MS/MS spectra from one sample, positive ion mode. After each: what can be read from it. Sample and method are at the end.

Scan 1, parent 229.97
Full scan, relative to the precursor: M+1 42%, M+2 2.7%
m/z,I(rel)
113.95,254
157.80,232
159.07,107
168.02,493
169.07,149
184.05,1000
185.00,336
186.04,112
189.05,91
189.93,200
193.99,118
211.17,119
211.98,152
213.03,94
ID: Likely inorganic or metal-containing ion. This scan alone may not settle the call. Estimated probability 0.78. tR 7.9 min. CE 35.

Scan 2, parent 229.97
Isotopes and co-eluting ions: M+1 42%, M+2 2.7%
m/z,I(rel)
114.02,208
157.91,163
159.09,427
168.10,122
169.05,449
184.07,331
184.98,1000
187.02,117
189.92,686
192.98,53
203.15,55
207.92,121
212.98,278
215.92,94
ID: Likely inorganic or metal-containing ion. This scan alone may not settle the call. Estimated probability 0.78. tR 8.0 min. CE 35.

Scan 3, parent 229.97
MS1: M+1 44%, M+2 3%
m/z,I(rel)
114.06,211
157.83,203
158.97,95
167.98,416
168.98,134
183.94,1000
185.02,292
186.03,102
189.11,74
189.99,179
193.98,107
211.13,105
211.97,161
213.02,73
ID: Likely inorganic or metal-containing ion. This scan alone may not settle the call. Estimated probability 0.78. tR 8.0 min. CE 35.

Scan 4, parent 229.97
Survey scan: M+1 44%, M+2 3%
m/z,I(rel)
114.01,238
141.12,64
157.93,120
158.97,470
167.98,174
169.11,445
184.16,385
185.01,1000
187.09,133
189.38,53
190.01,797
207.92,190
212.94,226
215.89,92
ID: Likely inorganic or metal-containing ion. This scan alone may not settle the call. Estimated probability 0.78. tR 8.0 min. CE 35.

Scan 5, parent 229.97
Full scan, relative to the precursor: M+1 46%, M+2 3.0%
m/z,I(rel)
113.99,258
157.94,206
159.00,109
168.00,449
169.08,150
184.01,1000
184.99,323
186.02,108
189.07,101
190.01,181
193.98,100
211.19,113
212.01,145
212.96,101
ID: Likely inorganic or metal-containing ion. This scan alone may not settle the call. Estimated probability 0.78. tR 8.0 min. CE 35.

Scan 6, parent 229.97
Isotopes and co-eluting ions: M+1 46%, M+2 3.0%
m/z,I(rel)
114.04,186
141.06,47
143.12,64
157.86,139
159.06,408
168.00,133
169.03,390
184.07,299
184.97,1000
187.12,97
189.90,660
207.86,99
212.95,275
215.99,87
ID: Likely inorganic or metal-containing ion. This scan alone may not settle the call. Estimated probability 0.78. tR 8.0 min. CE 35.

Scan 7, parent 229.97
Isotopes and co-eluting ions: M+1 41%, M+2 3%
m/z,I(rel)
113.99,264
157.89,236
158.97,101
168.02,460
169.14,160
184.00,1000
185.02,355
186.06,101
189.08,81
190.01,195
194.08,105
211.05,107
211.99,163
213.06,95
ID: Likely inorganic or metal-containing ion. This scan alone may not settle the call. Estimated probability 0.78. tR 8.1 min. CE 35.

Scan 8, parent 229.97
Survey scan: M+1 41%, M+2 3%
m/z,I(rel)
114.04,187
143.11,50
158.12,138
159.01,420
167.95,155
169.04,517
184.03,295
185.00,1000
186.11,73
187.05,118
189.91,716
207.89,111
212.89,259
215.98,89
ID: Likely inorganic or metal-containing ion. This scan alone may not settle the call. Estimated probability 0.78. tR 8.1 min. CE 35.

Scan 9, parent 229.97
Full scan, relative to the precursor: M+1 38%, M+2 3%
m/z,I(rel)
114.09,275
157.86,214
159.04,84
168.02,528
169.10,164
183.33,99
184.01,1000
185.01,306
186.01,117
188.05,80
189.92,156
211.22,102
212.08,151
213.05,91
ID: Likely inorganic or metal-containing ion. This scan alone may not settle the call. Estimated probability 0.78. tR 8.2 min. CE 35.

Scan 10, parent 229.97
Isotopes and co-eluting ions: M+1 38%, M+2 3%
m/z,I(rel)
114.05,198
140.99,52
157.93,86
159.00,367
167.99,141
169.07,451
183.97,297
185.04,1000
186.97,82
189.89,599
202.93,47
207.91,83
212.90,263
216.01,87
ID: Likely inorganic or metal-containing ion. This scan alone may not settle the call. Estimated probability 0.78. tR 8.2 min. CE 35.

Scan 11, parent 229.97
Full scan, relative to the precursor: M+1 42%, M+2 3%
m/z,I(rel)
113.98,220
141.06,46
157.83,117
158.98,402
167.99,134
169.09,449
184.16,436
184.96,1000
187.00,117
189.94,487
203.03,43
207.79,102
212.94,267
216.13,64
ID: Likely inorganic or metal-containing ion. This scan alone may not settle the call. Estimated probability 0.78. tR 8.3 min. CE 35.

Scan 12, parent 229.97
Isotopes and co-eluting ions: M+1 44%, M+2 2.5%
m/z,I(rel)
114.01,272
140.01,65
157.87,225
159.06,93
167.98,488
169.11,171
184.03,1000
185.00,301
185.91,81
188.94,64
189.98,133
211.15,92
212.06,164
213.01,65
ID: Likely inorganic or metal-containing ion. This scan alone may not settle the call. Estimated probability 0.78. tR 8.3 min. CE 35.

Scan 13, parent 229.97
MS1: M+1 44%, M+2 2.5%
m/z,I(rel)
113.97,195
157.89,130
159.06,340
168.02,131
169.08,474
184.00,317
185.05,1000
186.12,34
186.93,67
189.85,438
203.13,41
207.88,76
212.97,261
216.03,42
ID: Likely inorganic or metal-containing ion. This scan alone may not settle the call. Estimated probability 0.78. tR 8.3 min. CE 35.

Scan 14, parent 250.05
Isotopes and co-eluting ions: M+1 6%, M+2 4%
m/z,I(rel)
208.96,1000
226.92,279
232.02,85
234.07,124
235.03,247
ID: Likely inorganic or metal-containing ion. This scan alone may not settle the call. Estimated probability 0.78. tR 8.7 min. CE 35.

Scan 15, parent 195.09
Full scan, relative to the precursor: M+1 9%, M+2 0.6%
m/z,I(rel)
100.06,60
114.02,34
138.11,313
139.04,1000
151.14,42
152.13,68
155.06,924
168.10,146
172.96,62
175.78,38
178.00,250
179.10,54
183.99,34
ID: Ion formula probably C8H11N4O2+. This spectrum alone may not be enough to confirm it. tR 8.7 min. CE 35.

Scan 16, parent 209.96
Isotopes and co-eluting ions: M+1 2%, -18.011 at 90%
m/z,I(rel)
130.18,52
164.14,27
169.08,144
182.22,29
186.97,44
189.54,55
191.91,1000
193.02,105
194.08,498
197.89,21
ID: Likely inorganic or metal-containing ion. This scan alone may not settle the call. Estimated probability 0.78. tR 8.8 min. CE 35.

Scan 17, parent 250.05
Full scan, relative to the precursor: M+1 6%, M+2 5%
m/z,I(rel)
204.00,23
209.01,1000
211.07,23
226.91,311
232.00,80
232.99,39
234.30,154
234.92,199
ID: Likely inorganic or metal-containing ion. This scan alone may not settle the call. Estimated probability 0.78. tR 8.8 min. CE 35.

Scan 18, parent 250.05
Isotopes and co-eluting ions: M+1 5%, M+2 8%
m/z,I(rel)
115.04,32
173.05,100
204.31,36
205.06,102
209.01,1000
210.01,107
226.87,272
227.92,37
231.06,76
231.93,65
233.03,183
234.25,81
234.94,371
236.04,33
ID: Likely inorganic or metal-containing ion. This scan alone may not settle the call. Estimated probability 0.78. tR 8.8 min. CE 35.

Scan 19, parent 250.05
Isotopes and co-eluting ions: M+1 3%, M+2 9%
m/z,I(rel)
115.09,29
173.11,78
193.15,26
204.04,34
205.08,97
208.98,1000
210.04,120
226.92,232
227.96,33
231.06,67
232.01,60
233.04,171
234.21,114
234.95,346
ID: Likely inorganic or metal-containing ion. This scan alone may not settle the call. Estimated probability 0.78. tR 8.9 min. CE 35.

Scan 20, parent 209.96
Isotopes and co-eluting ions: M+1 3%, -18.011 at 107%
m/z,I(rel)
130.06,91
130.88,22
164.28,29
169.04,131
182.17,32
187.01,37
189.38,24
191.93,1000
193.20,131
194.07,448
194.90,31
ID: Likely inorganic or metal-containing ion. This scan alone may not settle the call. Estimated probability 0.78. tR 8.9 min. CE 35.

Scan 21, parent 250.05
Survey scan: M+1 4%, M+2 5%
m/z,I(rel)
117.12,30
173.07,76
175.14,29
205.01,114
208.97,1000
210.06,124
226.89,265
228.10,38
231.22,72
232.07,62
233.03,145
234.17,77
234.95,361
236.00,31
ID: Likely inorganic or metal-containing ion. This scan alone may not settle the call. Estimated probability 0.78. tR 8.9 min. CE 35.

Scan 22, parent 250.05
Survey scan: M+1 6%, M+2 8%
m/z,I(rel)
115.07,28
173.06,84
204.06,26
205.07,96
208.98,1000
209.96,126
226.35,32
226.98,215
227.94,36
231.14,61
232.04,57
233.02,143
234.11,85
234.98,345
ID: Likely inorganic or metal-containing ion. This scan alone may not settle the call. Estimated probability 0.78. tR 8.9 min. CE 35.

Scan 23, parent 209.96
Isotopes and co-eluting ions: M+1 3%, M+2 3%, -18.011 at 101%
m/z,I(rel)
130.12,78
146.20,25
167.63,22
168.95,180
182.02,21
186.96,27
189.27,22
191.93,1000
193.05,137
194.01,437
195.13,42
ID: Likely inorganic or metal-containing ion. This scan alone may not settle the call. Estimated probability 0.78. tR 9.0 min. CE 35.

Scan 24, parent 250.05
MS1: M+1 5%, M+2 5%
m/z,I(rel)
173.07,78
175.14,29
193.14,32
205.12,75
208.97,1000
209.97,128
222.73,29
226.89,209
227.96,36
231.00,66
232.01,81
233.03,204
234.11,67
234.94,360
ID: Likely inorganic or metal-containing ion. This scan alone may not settle the call. Estimated probability 0.78. tR 9.0 min. CE 35.

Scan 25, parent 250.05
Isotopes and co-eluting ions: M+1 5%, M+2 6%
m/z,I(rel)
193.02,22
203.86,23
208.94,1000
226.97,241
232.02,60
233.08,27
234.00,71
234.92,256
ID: Likely inorganic or metal-containing ion. This scan alone may not settle the call. Estimated probability 0.78. tR 9.0 min. CE 35.

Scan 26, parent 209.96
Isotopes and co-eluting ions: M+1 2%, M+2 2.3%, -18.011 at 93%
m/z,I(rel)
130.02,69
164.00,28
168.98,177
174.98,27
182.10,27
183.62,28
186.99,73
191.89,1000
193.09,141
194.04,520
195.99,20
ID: Likely inorganic or metal-containing ion. This scan alone may not settle the call. Estimated probability 0.78. tR 9.1 min. CE 35.

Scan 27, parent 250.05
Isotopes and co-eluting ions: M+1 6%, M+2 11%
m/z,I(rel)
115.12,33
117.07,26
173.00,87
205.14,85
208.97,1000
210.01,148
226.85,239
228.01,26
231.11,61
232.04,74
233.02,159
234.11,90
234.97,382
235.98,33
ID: Likely inorganic or metal-containing ion. This scan alone may not settle the call. Estimated probability 0.78. tR 9.1 min. CE 35.

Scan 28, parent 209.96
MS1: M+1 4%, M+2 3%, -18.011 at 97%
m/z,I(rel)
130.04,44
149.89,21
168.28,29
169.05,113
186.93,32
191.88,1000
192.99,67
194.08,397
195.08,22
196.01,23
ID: Likely inorganic or metal-containing ion. This scan alone may not settle the call. Estimated probability 0.78. tR 9.1 min. CE 35.

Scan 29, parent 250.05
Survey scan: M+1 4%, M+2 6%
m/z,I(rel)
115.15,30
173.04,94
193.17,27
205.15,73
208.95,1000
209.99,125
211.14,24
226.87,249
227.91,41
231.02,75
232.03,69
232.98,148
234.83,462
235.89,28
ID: Likely inorganic or metal-containing ion. This scan alone may not settle the call. Estimated probability 0.78. tR 9.1 min. CE 35.

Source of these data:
Listed for the study as a whole: Physcomitrium patens, blank sample
Instrument: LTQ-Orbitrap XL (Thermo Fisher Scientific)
Sample: strain: Gransden; organism: Physcomitrium patens; treatment: 14C treatment; tissue: gametophore
Project: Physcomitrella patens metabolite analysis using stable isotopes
